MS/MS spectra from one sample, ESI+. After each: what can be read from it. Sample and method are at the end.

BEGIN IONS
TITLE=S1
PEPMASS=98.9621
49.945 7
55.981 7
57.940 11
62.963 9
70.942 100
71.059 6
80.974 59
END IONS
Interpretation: Likely inorganic or metal-containing ion. Estimated probability 0.80.

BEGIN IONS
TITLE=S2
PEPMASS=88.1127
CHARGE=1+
41.039 33 C3H5+ loss of C2H9N
43.055 59 C3H7+ loss of C2H7N
44.050 15 C2H6N+ loss of C3H8
46.066 100 C2H8N+ loss of C3H6
55.957 5
58.065 4
59.930 3
60.081 5 C3H10N+ loss of C2H4
70.065 4
88.112 18 C5H14N+ precursor
END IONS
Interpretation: Ion C5H14N+, likely [M+H]+ of C5H13N; structure open. Class: Organonitrogen compounds. Estimated probability 0.89.
Candidates for C5H13N [M+H]+, with the chance of each: N-ethylpropan-1-amine, CCCNCC: 16%; N,N-dimethylpropan-1-amine, CCCN(C)C: 8%; N-ethylpropan-2-amine, CCNC(C)C: 4%; methanidyl-methyl-propan-2-ylazanium, [CH2-][NH+](C)C(C)C: 3%; none of these: 69%

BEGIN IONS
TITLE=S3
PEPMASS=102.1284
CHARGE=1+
41.038 3
44.050 9 C2H6N+ loss of C4H10
46.029 5
46.066 39 C2H8N+ loss of C4H8
55.934 3
57.069 3
57.934 5
58.066 100 C3H8N+ loss of C3H8
72.081 9 C4H10N+ loss of C2H6
72.936 6
73.938 7
74.097 31 C4H12N+ loss of C2H4
102.127 35 C6H16N+ precursor
END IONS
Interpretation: Likely Triethylamine, CCN(CC)CC (C6H15N, [M+H]+). Estimated probability 0.80.
Candidates for C6H15N [M+H]+, with the chance of each: Triethylamine, CCN(CC)CC: 80%; none of these: 20%

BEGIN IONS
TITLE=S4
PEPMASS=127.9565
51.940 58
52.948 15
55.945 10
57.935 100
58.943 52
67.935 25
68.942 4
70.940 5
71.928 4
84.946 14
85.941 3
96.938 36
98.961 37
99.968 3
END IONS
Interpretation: Likely inorganic or metal-containing ion. Estimated probability 0.80.

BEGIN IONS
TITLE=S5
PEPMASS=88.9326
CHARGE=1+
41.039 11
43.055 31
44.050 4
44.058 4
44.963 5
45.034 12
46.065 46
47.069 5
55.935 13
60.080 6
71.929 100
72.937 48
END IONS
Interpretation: Reads as iron adduct ion (FeHO2+). Estimated probability 0.97.

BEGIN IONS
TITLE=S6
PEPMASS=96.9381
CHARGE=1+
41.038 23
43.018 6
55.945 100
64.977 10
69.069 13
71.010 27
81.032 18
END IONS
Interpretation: Likely inorganic or metal-containing ion. A better scan would help confirm this. Estimated probability 0.78.

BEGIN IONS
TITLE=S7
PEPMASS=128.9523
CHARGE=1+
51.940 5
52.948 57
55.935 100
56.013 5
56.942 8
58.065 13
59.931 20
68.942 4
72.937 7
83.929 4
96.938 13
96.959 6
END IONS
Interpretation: Likely inorganic or metal-containing ion. Estimated probability 0.80.

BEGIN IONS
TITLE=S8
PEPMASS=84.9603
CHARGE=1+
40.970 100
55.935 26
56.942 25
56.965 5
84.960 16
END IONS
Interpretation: Likely inorganic or metal-containing ion. Estimated probability 0.80.

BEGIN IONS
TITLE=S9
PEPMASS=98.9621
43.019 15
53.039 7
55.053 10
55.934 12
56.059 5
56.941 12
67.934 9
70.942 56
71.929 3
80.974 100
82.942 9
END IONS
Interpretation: Likely inorganic or metal-containing ion. Estimated probability 0.80.

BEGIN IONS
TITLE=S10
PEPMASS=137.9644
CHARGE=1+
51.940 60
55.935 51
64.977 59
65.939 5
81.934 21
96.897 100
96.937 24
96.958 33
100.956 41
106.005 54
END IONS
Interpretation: Likely inorganic or metal-containing ion. Estimated probability 0.65.

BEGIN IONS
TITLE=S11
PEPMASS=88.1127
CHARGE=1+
41.039 40 C3H5+ loss of C2H9N
43.055 51 C3H7+ loss of C2H7N
44.050 10 C2H6N+ loss of C3H8
46.066 100 C2H8N+ loss of C3H6
55.935 9
55.958 3
60.081 10 C3H10N+ loss of C2H4
71.931 5
88.112 10 C5H14N+ precursor
END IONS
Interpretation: Ion C5H14N+, likely [M+H]+ of C5H13N; structure open. Estimated probability 0.89.
Candidates for C5H13N [M+H]+, with the chance of each: N-ethylpropan-1-amine, CCCNCC: 16%; N,N-dimethylpropan-1-amine, CCCN(C)C: 8%; N-ethylpropan-2-amine, CCNC(C)C: 4%; methanidyl-methyl-propan-2-ylazanium, [CH2-][NH+](C)C(C)C: 3%; none of these: 69%

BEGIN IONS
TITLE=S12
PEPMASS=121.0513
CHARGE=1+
52.019 8 C3H2N+ loss of C2H3N3
65.038 3
67.029 17 C3H3N2+ loss of C2H2N2
94.040 64 C4H4N3+ loss of HCN
121.051 100 C5H5N4+ precursor
END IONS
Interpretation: Likely Purine, c1ncc2nc[nH]c2n1 (C5H4N4, [M+H]+). Estimated probability 0.86.
Candidates for C5H4N4 [M+H]+, with the chance of each: Purine, c1ncc2nc[nH]c2n1: 86%; none of these: 14%

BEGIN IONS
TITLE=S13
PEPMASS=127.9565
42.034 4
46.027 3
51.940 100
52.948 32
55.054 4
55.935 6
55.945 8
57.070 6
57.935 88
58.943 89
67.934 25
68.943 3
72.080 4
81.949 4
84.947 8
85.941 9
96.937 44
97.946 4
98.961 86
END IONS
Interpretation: Likely inorganic or metal-containing ion. Estimated probability 0.80.

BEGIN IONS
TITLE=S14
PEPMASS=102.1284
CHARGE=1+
41.039 17 C3H5+ loss of C3H11N
44.050 19 C2H6N+ loss of C4H10
46.029 4
46.066 59 C2H8N+ loss of C4H8
57.935 6
58.066 100 C3H8N+ loss of C3H8
67.934 5
72.081 21 C4H10N+ loss of C2H6
72.937 6
73.937 7
74.096 47 C4H12N+ loss of C2H4
102.128 51 C6H16N+ precursor
END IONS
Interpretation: Likely Triethylamine, CCN(CC)CC (C6H15N, [M+H]+). Estimated probability 0.80.
Candidates for C6H15N [M+H]+, with the chance of each: Triethylamine, CCN(CC)CC: 80%; none of these: 20%

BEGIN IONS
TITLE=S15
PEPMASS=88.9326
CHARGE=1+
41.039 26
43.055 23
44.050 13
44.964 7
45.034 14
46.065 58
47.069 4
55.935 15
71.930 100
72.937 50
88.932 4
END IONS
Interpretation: Reads as iron adduct ion (FeHO2+). Estimated probability 0.97.

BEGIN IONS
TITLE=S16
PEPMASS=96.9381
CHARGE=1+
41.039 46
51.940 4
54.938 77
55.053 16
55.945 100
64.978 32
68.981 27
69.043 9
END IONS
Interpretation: Likely inorganic or metal-containing ion. Estimated probability 0.80.

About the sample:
Sample origin: Homo sapiens
Instrument: 6545 Q-TOF LC/MS
This injection: dose: 30 uL injection
Dataset: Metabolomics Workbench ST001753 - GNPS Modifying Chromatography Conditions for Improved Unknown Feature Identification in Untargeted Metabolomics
